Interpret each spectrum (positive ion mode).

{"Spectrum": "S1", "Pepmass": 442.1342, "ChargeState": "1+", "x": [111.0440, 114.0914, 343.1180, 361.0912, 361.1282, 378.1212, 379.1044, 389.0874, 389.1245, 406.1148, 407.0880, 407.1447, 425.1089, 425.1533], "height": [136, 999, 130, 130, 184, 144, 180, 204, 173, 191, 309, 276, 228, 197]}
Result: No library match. No formula scored well. Mass differences fit NH3 to 425.1089, 2 H2O to 406.1148. By mass alone: 114.0914 C6H12NO+. RT = 2.4 min

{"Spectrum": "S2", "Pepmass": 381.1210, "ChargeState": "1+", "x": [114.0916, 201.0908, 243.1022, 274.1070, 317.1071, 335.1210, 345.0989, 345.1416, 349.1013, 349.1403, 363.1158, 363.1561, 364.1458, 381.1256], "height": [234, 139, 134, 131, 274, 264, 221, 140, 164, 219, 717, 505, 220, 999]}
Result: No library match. No formula scored well. Mass differences fit 2 H2O to 345.0989. By mass alone: 114.0916 C6H12NO+. RT = 2.4 min

{"Spectrum": "S3", "Pepmass": 356.1354, "ChargeState": "1+", "x": [169.0495, 239.0544, 278.1024, 292.1201, 293.1067, 310.1313, 320.1146, 321.1007, 321.1404, 338.0862, 338.1255, 338.1595, 339.1131, 356.1339], "height": [169, 156, 150, 215, 145, 152, 253, 195, 138, 170, 367, 140, 272, 999], "ion": ["C8H9O4+", "C11H11O6+", "C14H16NO5+", "", "", "", "C16H18NO6+", "", "", "", "", "", "", "C16H22NO8+ precursor"]}
Result: Ion formula probably C16H22NO8+. Confidence 0.77. RT = 2.4 min

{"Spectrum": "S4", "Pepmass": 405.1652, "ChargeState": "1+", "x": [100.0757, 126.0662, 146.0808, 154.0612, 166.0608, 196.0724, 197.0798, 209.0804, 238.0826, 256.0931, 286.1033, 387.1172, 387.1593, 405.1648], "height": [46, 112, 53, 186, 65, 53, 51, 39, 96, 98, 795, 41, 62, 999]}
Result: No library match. No formula scored well. By mass alone: 146.0808 C6H12NO3+, 126.0662 C5H8N3O+. RT = 2.5 min

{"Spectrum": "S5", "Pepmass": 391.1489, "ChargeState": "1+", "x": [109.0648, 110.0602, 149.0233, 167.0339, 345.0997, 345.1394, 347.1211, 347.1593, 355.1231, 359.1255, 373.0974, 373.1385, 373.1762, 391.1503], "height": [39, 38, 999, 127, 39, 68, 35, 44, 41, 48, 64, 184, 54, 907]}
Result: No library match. Tentative formulas, best first: C19H23N2O7+ (64% of fragment height). Top candidate: [M+H]+ of C19H22N2O7. Under C19H23N2O7+: fragments: 373.1385 C19H21N2O6+, 359.1255 C18H19N2O6+, 347.1593 C18H23N2O5+, 167.0339 C8H7O4+, 149.0233 C8H5O3+. Mass differences fit H2O to 373.1385. RT = 2.5 min

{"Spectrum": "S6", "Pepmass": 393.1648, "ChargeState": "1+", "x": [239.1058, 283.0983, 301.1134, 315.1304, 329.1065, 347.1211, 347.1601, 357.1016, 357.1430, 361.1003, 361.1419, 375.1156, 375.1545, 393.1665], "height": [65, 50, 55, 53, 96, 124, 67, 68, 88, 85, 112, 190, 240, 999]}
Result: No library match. No formula scored well. Mass differences fit H2O to 375.1545, 2 H2O to 357.1430, CH2O2 to 347.1601. RT = 2.5 min

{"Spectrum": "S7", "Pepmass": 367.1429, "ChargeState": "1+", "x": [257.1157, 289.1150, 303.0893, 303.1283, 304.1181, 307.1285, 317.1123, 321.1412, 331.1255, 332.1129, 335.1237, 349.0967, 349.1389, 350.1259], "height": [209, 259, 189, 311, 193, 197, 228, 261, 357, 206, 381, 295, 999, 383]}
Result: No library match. No formula scored well. Mass differences fit CH2O2 + H2O to 303.1283. RT = 2.5 min

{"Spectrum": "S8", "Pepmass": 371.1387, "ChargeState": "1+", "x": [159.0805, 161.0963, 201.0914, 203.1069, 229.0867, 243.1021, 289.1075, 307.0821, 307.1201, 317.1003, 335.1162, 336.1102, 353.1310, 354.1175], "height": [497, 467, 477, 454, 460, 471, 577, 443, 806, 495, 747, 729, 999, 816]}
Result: Probably not a sample metabolite as such: calcium adduct ion, CaC17H26NO4Na+. Confidence 0.60. RT = 2.5 min

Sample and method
Source given for the study: environmental samples
Instrument: Q Exactive
Material: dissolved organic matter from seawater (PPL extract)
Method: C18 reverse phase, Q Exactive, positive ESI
Extract: solid phase extraction (PPL), methanol
Dataset: Lab ETNP 2017 and 2018
